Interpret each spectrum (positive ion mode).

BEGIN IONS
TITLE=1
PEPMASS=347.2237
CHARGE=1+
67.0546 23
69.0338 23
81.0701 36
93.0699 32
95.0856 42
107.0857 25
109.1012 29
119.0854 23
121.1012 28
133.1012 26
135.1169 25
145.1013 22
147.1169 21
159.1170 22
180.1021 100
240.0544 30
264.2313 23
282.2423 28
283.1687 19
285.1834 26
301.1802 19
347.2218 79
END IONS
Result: C21H31O4+; most likely C21H30O4 as [M+H]+. No structure assigned. A better scan would help confirm this. Retention time: 3.7 min.
Fragment ions: m/z 67.0546 C5H7+; m/z 69.0338 C4H5O+; m/z 81.0701 C6H9+; m/z 93.0699 C7H9+; m/z 95.0856 C7H11+; m/z 107.0857 C8H11+; m/z 109.1012 C8H13+; m/z 119.0854 C9H11+; m/z 121.1012 C9H13+; m/z 133.1012 C10H13+; m/z 135.1169 C10H15+; m/z 145.1013 C11H13+; m/z 147.1169 C11H15+; m/z 159.1170 C12H15+; m/z 283.1687 C19H23O2+; m/z 285.1834 C19H25O2+; m/z 301.1802 C19H25O3+; m/z 347.2218 precursor

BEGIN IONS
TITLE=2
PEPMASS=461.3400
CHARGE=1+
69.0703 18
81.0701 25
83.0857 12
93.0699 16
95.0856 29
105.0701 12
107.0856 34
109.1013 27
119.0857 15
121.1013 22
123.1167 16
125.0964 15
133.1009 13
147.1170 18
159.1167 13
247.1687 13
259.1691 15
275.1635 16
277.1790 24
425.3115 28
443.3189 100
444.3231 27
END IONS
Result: Small ions: 159.1167 C12H15+, 147.1170 C11H15+, 133.1009 C10H13+, 123.1167 C9H15+, 121.1013 C9H13+, 119.0857 C9H11+, 109.1013 C8H13+, 107.0856 C8H11+, 105.0701 C8H9+, 95.0856 C7H11+, 93.0699 C7H9+, 83.0857 C6H11+, 81.0701 C6H9+, 69.0703 C5H9+. No confident formula. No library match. Retention time: 3.8 min.

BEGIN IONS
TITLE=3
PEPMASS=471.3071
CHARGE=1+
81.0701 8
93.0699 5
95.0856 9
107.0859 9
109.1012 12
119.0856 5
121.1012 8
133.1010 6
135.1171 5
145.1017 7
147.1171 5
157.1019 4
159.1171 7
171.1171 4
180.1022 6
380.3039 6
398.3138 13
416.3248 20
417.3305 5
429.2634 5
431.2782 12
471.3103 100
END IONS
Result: Composition C27H44NaO5+; not identified further. Another ion of the same compound would help confirm this. Retention time: 3.9 min.
Fragment ions: m/z 81.0701 C6H9+; m/z 93.0699 C7H9+; m/z 95.0856 C7H11+; m/z 107.0859 C8H11+; m/z 109.1012 C8H13+; m/z 119.0856 C9H11+; m/z 121.1012 C9H13+; m/z 133.1010 C10H13+; m/z 135.1171 C10H15+; m/z 145.1017 C11H13+; m/z 147.1171 C11H15+; m/z 157.1019 C12H13+; m/z 159.1171 C12H15+; m/z 171.1171 C13H15+; m/z 380.3039 C25H41NaO+•; m/z 398.3138 C25H43NaO2+•; m/z 429.2634 C24H38NaO5+; m/z 471.3103 precursor

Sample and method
Sample origin: Rattus norvegicus
MS platform: Q Exactive
Study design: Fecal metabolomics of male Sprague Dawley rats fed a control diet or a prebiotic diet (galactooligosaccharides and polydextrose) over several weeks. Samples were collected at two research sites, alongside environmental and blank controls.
Material: feces
Dataset: ONR RatStudy
MassIVE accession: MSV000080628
